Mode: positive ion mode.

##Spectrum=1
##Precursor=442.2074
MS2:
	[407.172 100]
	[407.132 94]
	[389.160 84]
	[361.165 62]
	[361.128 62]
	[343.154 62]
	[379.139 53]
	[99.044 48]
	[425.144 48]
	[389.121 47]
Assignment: By mass alone: 99.044 C5H7O2+. RT = 5.0 min

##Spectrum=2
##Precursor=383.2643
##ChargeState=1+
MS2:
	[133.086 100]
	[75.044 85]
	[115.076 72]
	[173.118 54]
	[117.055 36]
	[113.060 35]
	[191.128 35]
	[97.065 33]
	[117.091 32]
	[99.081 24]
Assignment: Tentatively CC(O)COC(C)COCC(COCC(C)OC(C)CO)OCC(C)O or a related isomer (C18H38O8, [M+H]+). RT = 5.1 min.
Peak formulas, by exact mass: 75.044 C3H7O2+; 97.065 C6H9O+; 99.081 C6H11O+; 113.060 C6H9O2+; 115.076 C6H11O2+; 117.055 C5H9O3+; 117.091 C6H13O2+; 133.086 C6H13O3+; 173.118 C9H17O3+; 191.128 C9H19O4+

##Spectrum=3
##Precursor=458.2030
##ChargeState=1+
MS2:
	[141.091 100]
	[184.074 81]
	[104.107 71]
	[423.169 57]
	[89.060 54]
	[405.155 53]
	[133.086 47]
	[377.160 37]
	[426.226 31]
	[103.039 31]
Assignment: Candidate ion formulas, none certain: C21H32NO10+ (score 0.51, explains 89%). If C21H32NO10+: assigned ions: 405.155 C21H25O8+, 377.160 C20H25O7+, 141.091 C8H13O2+, 133.086 C6H13O3+, 103.039 C4H7O3+, 89.060 C4H9O2+. RT = 5.2 min

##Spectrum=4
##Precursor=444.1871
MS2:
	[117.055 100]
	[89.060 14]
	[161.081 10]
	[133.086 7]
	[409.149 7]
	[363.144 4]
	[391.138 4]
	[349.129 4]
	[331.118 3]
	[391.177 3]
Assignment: C20H30NO10+; most likely C20H26O10 as [M+NH4]+. No structure assigned. This scan alone may not settle the call. RT = 5.2 min.
Peak formulas, by exact mass: 89.060 C4H9O2+; 117.055 C5H9O3+; 133.086 C6H13O3+; 161.081 C7H13O4+; 363.144 C19H23O7+ loss of CH7NO3; 391.138 C20H23O8+ loss of 2 H2O + NH3; 409.149 C20H25O9+ loss of H2O + NH3

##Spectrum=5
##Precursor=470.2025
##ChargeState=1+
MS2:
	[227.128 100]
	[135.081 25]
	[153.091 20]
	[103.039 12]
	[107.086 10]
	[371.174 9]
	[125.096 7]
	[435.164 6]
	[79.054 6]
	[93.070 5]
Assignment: C22H32NO10+; most likely C22H28O10 as [M+NH4]+. No structure assigned. RT = 5.2 min.
Peak formulas, by exact mass: 79.054 C6H7+; 93.070 C7H9+; 103.039 C4H7O3+; 107.086 C8H11+; 125.096 C8H13O+; 135.081 C9H11O+; 153.091 C9H13O2+; 227.128 C12H19O4+; 435.164 C22H27O9+ loss of H2O + NH3

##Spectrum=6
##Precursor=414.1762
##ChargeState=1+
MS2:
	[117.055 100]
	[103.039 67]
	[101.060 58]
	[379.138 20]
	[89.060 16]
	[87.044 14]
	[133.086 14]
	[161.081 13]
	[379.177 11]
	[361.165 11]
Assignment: C19H28NO9+; most likely C19H24O9 as [M+NH4]+. No structure assigned. This scan alone may not settle the call. RT = 5.2 min.
Peak formulas, by exact mass: 87.044 C4H7O2+; 89.060 C4H9O2+; 101.060 C5H9O2+; 103.039 C4H7O3+; 117.055 C5H9O3+; 133.086 C6H13O3+; 161.081 C7H13O4+; 379.138 C19H23O8+ loss of H2O + NH3

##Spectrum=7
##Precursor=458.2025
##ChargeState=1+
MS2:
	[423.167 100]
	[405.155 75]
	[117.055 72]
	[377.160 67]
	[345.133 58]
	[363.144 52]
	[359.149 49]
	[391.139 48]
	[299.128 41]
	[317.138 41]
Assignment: C21H32NO10+; most likely C21H28O10 as [M+NH4]+. No structure assigned. RT = 5.3 min.
Peak formulas, by exact mass: 117.055 C5H9O3+; 299.128 C18H19O4+; 317.138 C18H21O5+; 345.133 C19H21O6+; 359.149 C20H23O6+ loss of CH9NO4; 363.144 C19H23O7+ loss of C2H9NO3; 377.160 C20H25O7+ loss of CH7NO3; 391.139 C20H23O8+ loss of CH9NO2; 405.155 C21H25O8+ loss of 2 H2O + NH3

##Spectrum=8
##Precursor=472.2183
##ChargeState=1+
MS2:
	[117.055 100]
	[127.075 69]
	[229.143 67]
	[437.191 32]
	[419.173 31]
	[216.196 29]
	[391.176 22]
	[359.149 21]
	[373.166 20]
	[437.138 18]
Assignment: Tentative composition C22H34NO10+. RT = 5.4 min.
Peak formulas, by exact mass: 117.055 C5H9O3+; 127.075 C7H11O2+; 216.196 C12H26NO2+; 229.143 C12H21O4+; 359.149 C20H23O6+; 391.176 C21H27O7+ loss of CH7NO3

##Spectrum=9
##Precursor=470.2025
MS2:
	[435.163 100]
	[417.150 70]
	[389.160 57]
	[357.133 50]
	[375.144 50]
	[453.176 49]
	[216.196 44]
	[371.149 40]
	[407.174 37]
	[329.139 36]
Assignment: The ion is C22H32NO10+. RT = 5.4 min.
Peak formulas, by exact mass: 216.196 C12H26NO2+; 329.139 C19H21O5+; 357.133 C20H21O6+; 371.149 C21H23O6+ loss of CH9NO4; 375.144 C20H23O7+ loss of C2H9NO3; 389.160 C21H25O7+ loss of CH7NO3; 453.176 C22H29O10+ loss of NH3

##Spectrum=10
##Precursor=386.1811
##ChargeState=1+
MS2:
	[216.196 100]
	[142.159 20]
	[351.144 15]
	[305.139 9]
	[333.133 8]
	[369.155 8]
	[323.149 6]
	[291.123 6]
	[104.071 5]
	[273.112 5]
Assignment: The ion is C18H28NO8+. RT = 5.4 min

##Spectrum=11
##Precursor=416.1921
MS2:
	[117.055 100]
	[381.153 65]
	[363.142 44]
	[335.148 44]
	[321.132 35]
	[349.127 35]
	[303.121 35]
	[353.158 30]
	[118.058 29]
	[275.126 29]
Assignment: The ion is C19H30NO9+. This ion alone may not settle the call. RT = 5.5 min

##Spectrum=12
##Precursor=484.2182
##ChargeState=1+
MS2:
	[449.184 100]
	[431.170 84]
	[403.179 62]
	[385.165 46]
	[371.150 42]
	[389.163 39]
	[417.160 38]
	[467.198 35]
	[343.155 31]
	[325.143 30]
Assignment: The ion is C23H34NO10+. RT = 5.6 min.
Peak formulas, by exact mass: 325.143 C20H21O4+; 343.155 C20H23O5+; 371.150 C21H23O6+; 385.165 C22H25O6+ loss of CH9NO4; 431.170 C23H27O8+ loss of 2 H2O + NH3

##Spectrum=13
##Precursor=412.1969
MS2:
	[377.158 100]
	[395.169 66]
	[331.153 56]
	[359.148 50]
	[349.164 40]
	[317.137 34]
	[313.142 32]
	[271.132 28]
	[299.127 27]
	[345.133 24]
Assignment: C20H30NO8+; most likely C20H26O8 as [M+NH4]+. No structure assigned. RT = 5.7 min

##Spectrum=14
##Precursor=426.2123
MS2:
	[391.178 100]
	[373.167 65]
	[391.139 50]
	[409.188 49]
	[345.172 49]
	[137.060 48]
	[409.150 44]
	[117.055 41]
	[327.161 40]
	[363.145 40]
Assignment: Tentative composition C21H32NO8+. This scan alone may not settle the call. RT = 5.7 min

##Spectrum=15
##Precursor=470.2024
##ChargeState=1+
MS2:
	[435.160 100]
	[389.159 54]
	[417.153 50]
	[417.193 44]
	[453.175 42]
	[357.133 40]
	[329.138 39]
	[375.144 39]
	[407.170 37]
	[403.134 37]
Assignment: C22H32NO10+; most likely C22H28O10 as [M+NH4]+. No structure assigned. RT = 5.8 min.
Peak formulas, by exact mass: 329.138 C19H21O5+; 357.133 C20H21O6+; 375.144 C20H23O7+ loss of C2H9NO3; 389.159 C21H25O7+ loss of CH7NO3; 407.170 C21H27O8+ loss of CH5NO2; 453.175 C22H29O10+ loss of NH3

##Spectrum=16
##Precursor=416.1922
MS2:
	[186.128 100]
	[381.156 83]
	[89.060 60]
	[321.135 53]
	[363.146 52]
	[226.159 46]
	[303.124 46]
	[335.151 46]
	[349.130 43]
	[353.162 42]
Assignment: The ion is C19H30NO9+. RT = 5.8 min

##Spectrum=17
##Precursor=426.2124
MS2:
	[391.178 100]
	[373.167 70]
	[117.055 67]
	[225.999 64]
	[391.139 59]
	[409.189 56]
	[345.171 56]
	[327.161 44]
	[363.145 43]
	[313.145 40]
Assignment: The ion is C21H32NO8+. RT = 5.8 min

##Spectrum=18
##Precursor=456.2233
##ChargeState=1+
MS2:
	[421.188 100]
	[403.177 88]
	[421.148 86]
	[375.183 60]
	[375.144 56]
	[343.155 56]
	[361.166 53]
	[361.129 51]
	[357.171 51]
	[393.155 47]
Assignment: C22H34NO9+; most likely C22H30O9 as [M+NH4]+. No structure assigned. RT = 5.9 min

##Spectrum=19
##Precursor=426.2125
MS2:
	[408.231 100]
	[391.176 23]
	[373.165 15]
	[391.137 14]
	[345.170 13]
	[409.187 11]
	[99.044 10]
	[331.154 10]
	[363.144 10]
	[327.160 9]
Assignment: C21H32NO8+; most likely C21H28O8 as [M+NH4]+. No structure assigned. Much of the strong signal is not assigned to this ion. RT = 5.9 min

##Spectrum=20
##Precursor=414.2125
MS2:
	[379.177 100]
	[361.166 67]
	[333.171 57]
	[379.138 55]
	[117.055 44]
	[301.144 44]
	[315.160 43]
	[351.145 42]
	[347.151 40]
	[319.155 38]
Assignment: C20H32NO8+; most likely C20H28O8 as [M+NH4]+. No structure assigned. RT = 6.0 min.
Peak formulas, by exact mass: 117.055 C5H9O3+; 301.144 C18H21O4+; 315.160 C19H23O4+ loss of CH9NO4; 319.155 C18H23O5+ loss of C2H9NO3; 333.171 C19H25O5+ loss of CH7NO3; 351.145 C18H23O7+ loss of C2H9NO; 361.166 C20H25O6+ loss of 2 H2O + NH3

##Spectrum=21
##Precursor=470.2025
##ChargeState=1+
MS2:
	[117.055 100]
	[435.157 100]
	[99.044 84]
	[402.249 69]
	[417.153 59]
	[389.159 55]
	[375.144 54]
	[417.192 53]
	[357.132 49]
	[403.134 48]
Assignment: C22H32NO10+; most likely C22H28O10 as [M+NH4]+. No structure assigned. RT = 6.0 min

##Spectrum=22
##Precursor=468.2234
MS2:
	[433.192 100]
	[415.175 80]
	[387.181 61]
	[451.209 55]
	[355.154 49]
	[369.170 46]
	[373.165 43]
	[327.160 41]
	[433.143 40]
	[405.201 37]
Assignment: The ion is C23H34NO9+. RT = 6.0 min.
Peak formulas, by exact mass: 327.160 C20H23O4+; 355.154 C21H23O5+; 369.170 C22H25O5+ loss of CH9NO4; 373.165 C21H25O6+ loss of C2H9NO3; 387.181 C22H27O6+ loss of CH7NO3; 405.201 C18H31NO9+•; 415.175 C23H27O7+ loss of 2 H2O + NH3

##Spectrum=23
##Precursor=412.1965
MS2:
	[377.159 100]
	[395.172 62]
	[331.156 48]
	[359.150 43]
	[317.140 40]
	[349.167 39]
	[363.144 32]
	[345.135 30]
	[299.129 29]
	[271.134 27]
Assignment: C20H30NO8+; most likely C20H26O8 as [M+NH4]+. No structure assigned. RT = 6.1 min

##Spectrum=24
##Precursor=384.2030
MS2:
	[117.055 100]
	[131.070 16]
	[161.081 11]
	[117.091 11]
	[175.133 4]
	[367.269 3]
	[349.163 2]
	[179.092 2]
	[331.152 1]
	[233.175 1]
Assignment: Tentative composition C19H30NO7+. This scan alone may not settle the call. RT = 6.1 min.
Peak formulas, by exact mass: 117.055 C5H9O3+; 117.091 C6H13O2+; 131.070 C6H11O3+; 161.081 C7H13O4+; 175.133 C9H19O3+

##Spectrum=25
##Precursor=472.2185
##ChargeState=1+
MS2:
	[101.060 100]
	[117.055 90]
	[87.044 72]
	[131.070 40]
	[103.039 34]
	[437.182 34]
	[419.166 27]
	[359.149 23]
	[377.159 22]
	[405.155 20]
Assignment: C22H34NO10+; most likely C22H30O10 as [M+NH4]+. No structure assigned. RT = 6.1 min.
Peak formulas, by exact mass: 87.044 C4H7O2+; 101.060 C5H9O2+; 103.039 C4H7O3+; 117.055 C5H9O3+; 131.070 C6H11O3+; 359.149 C20H23O6+; 377.159 C20H25O7+ loss of C2H9NO3; 405.155 C21H25O8+ loss of CH9NO2; 437.182 C22H29O9+ loss of H2O + NH3

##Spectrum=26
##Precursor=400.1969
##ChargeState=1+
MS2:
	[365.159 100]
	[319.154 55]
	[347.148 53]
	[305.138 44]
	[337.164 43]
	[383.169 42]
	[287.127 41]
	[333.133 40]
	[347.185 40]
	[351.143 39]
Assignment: C19H30NO8+; most likely C19H26O8 as [M+NH4]+. No structure assigned. RT = 6.1 min.
Peak formulas, by exact mass: 287.127 C17H19O4+; 305.138 C17H21O5+ loss of C2H9NO3; 319.154 C18H23O5+ loss of CH7NO3; 333.133 C18H21O6+ loss of CH9NO2; 337.164 C18H25O6+ loss of CH5NO2; 351.143 C18H23O7+ loss of CH7NO; 383.169 C19H27O8+ loss of NH3

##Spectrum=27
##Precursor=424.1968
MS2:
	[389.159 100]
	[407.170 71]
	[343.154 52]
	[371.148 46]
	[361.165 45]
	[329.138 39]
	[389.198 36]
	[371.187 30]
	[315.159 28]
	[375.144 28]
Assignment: C21H30NO8+; most likely C21H26O8 as [M+NH4]+. No structure assigned. RT = 6.2 min.
Peak formulas, by exact mass: 315.159 C19H23O4+; 329.138 C19H21O5+ loss of C2H9NO3; 343.154 C20H23O5+ loss of CH7NO3; 361.165 C20H25O6+ loss of CH5NO2; 375.144 C20H23O7+ loss of CH7NO; 407.170 C21H27O8+ loss of NH3

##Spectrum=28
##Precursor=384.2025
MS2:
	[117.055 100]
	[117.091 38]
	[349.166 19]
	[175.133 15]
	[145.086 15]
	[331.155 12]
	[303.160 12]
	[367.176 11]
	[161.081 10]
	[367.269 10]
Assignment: C19H30NO7+; most likely C19H26O7 as [M+NH4]+. No structure assigned. RT = 6.2 min.
Peak formulas, by exact mass: 117.055 C5H9O3+; 117.091 C6H13O2+; 145.086 C7H13O3+; 161.081 C7H13O4+; 175.133 C9H19O3+; 303.160 C18H23O4+ loss of CH7NO3; 331.155 C19H23O5+ loss of 2 H2O + NH3; 349.166 C19H25O6+ loss of H2O + NH3; 367.176 C19H27O7+ loss of NH3

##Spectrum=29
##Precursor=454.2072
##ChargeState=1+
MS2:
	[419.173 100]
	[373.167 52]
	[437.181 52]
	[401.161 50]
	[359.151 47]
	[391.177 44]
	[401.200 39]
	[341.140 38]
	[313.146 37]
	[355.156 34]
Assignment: The ion is C22H32NO9+. This scan alone may not settle the call. RT = 6.2 min

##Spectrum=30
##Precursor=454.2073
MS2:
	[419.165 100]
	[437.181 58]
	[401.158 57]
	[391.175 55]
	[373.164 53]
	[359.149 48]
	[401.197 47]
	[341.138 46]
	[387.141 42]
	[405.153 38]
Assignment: C22H32NO9+; most likely C22H28O9 as [M+NH4]+. No structure assigned. RT = 6.3 min.
Peak formulas, by exact mass: 341.138 C20H21O5+; 359.149 C20H23O6+ loss of C2H9NO3; 373.164 C21H25O6+ loss of CH7NO3; 391.175 C21H27O7+ loss of CH5NO2; 437.181 C22H29O9+ loss of NH3

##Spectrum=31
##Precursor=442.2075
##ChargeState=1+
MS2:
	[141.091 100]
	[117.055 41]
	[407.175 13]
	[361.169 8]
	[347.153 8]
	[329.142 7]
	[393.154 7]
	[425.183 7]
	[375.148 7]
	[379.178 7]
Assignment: C21H32NO9+; most likely C21H28O9 as [M+NH4]+. No structure assigned. This scan alone may not settle the call. RT = 6.3 min.
Peak formulas, by exact mass: 117.055 C5H9O3+; 141.091 C8H13O2+; 393.154 C20H25O8+ loss of CH7NO

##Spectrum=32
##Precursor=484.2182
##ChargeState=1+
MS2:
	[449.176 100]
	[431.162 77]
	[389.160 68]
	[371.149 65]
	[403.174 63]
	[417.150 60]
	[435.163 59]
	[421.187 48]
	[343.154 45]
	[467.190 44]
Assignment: C23H34NO10+; most likely C23H30O10 as [M+NH4]+. No structure assigned. RT = 6.4 min.
Peak formulas, by exact mass: 343.154 C20H23O5+; 371.149 C21H23O6+; 389.160 C21H25O7+ loss of C2H9NO3; 421.187 C22H29O8+ loss of CH5NO2

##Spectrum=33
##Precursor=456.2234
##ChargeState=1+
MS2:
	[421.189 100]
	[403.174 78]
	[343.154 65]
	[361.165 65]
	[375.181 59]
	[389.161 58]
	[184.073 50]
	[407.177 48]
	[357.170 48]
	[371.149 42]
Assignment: Unknown. RT = 6.5 min

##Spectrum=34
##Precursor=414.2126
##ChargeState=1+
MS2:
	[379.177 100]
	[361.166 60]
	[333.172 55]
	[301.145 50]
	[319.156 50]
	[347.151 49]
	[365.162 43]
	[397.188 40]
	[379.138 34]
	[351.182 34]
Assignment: C20H32NO8+; most likely C20H28O8 as [M+NH4]+. No structure assigned. RT = 6.5 min

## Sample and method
Source given for the study: Ocean Environmental Samples
Mass spectrometer: Q Exactive
This injection: method: Q Exactive
Data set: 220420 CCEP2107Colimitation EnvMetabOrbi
